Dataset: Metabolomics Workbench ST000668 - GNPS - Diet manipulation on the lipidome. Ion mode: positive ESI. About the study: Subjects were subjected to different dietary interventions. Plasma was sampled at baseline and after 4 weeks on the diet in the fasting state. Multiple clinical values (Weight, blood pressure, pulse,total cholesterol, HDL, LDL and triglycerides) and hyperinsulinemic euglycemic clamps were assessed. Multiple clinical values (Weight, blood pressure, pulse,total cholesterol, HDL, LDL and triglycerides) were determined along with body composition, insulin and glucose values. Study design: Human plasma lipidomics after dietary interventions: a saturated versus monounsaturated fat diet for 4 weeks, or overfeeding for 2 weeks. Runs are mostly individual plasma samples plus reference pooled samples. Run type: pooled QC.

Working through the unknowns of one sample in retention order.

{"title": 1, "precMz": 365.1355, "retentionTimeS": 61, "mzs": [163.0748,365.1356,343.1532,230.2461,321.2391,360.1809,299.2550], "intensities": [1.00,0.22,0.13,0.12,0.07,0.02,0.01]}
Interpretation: [M+Na]+ of C20H22O5; best candidate, uncertain: Di(propylene glycol) dibenzoate, CC(COCC(C)OC(=O)c1ccccc1)OC(=O)c1ccccc1. This ion alone may not settle the call.
Peak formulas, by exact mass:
m/z 163.0748 C10H11O2+
m/z 365.1356 C20H22NaO5+ (precursor)

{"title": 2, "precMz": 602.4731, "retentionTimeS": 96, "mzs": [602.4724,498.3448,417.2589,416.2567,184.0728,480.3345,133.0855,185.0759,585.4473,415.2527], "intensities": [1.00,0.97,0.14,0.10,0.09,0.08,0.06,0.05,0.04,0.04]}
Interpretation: Best ion formula, uncertain: C30H66NO10+. The selected precursor is its M+2 isotope peak.

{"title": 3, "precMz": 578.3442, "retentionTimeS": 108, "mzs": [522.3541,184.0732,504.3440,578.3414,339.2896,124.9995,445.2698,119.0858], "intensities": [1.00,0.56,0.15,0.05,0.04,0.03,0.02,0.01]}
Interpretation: Tentatively the lipid PC 20:2;O (C28H52NO9P, [M+H]+).
Peak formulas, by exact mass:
m/z 184.0732 C5H15NO4P+
m/z 504.3440 C26H51NO6P+
m/z 522.3541 C26H53NO7P+
m/z 578.3414 C28H53NO9P+ (precursor)
